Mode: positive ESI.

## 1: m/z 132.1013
51.021 (44); 53.938 (33); 55.019 (67) "C3H3O+"; 55.933 (312); 56.943 (180); 57.058 (45); 58.065 (999) "C3H8N+"; 59.070 (89); 60.079 (43); 61.010 (36); 63.998 (52); 72.938 (29); 77.038 (140); 79.052 (50); 90.041 (46); 128.058 (32).
Result: C6H14NO2+; most likely C6H13NO2 as [M+H]+. No structure assigned. Class: Carboxylic acids and derivatives. (p = 0.72). RT 75 s.

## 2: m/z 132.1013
51.022 (108) "C4H3+"; 52.024 (27); 55.934 (73); 56.941 (154); 58.065 (999) "C3H8N+"; 59.070 (131); 60.081 (25); 61.011 (44); 63.999 (71); 70.940 (34); 72.936 (44); 77.038 (68); 79.055 (57) "C6H7+"; 90.046 (23); 91.051 (38); 93.052 (24); 116.057 (26).
Result: C6H14NO2+; most likely C6H13NO2 as [M+H]+. No structure assigned. Class: Carboxylic acids and derivatives. (p = 0.71). RT 76 s.

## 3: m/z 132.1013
51.021 (103); 55.935 (246); 56.942 (82); 58.065 (999) "C3H8N+"; 59.071 (177); 60.079 (109) "C3H10N+"; 63.997 (73); 65.038 (27); 70.940 (57); 70.960 (51); 72.936 (146); 77.038 (110); 79.058 (55); 81.044 (58); 90.049 (21); 106.059 (31).
Result: C6H14NO2+; most likely C6H13NO2 as [M+H]+. No structure assigned. Class: Carboxylic acids and derivatives. (p = 0.71). RT 77 s.

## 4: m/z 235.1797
53.001 (70) "C3HO+"; 55.016 (77); 57.070 (73) "C4H9+"; 77.037 (75); 79.059 (174); 81.048 (81); 91.054 (175) "C7H7+"; 93.068 (68); 95.087 (85); 103.057 (160); 108.011 (83); 118.070 (155); 122.083 (81); 130.061 (108); 135.092 (318) "C8H11N2+"; 136.096 (201); 142.065 (69); 147.100 (143); 149.108 (196) "C9H13N2+"; 159.093 (104); 160.076 (129); 163.086 (143) "C9H11N2O+"; 168.065 (113); 177.103 (999) "C10H13N2O+"; 178.110 (496); 180.060 (83); 191.072 (90); 194.092 (93).
Result: Ion formula probably C14H23N2O+. (p = 0.60). RT 77 s.

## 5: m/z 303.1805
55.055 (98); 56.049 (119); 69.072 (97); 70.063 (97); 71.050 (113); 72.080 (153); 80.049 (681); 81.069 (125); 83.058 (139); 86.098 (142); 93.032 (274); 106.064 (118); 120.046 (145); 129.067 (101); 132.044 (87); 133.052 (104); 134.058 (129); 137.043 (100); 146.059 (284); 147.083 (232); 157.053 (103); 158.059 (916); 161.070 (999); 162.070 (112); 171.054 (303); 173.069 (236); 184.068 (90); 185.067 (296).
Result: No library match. Formula candidates: C16H23N4O2+ (score 0.16, explains 78%). Fragments with one fitting formula: 72.080 C4H10N+, 56.049 C3H6N+, 55.055 C4H7+. RT 78 s.

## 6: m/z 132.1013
50.013 (22); 51.023 (89) "C4H3+"; 55.934 (332); 56.943 (160); 58.066 (999) "C3H8N+"; 59.075 (67); 61.011 (64); 62.926 (28); 65.037 (171) "C5H5+"; 65.927 (26); 72.937 (134); 77.040 (130); 78.036 (56); 79.022 (29); 90.901 (39); 93.059 (56); 94.041 (61); 102.050 (27); 105.069 (26); 118.058 (58).
Result: C6H14NO2+; most likely C6H13NO2 as [M+H]+. No structure assigned. Class: Carboxylic acids and derivatives. (p = 0.70). RT 79 s.

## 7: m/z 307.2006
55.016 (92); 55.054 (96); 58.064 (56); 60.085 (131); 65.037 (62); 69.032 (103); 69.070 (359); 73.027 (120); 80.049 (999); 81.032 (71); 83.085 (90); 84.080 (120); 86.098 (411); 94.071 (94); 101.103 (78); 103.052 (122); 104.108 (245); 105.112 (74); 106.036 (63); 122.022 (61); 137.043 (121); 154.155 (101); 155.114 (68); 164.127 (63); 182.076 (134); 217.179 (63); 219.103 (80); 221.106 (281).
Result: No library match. No formula scored well. Fragments with one fitting formula: 164.127 C7H18NO3+, 104.108 C5H14NO+, 84.080 C5H10N+, 83.085 C6H11+, 73.027 C3H5O2+, 69.070 C5H9+, 58.064 C3H8N+, 55.054 C4H7+. Commonly read as 104.108 (choline), though other structures fit. RT 79 s.

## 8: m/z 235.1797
54.032 (44); 104.049 (39); 118.064 (39); 121.089 (49); 123.103 (64); 131.083 (47); 132.079 (68); 133.071 (74); 134.059 (72) "C8H8NO+"; 135.089 (331); 136.095 (64); 139.118 (38); 146.082 (37); 149.103 (62); 150.074 (69); 154.060 (51); 159.088 (171); 160.091 (59); 162.129 (37); 163.084 (56); 164.089 (49); 176.106 (39); 177.101 (999) "C10H13N2O+"; 178.104 (236); 191.110 (50); 192.117 (36); 217.164 (94); 235.176 (154).
Result: Ion formula probably C14H23N2O+. (p = 0.69). RT 81 s.

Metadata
Study organism: Marine sponges, algae and tunicates
Study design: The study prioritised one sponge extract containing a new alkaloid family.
This injection: extract: n-BuOH partition of EtOH extract; material: marine sponge n-BuOH extract; method: UPLC-QTOF MS/MS, Agilent 6545
Project: Marine Specimens Lab
Repository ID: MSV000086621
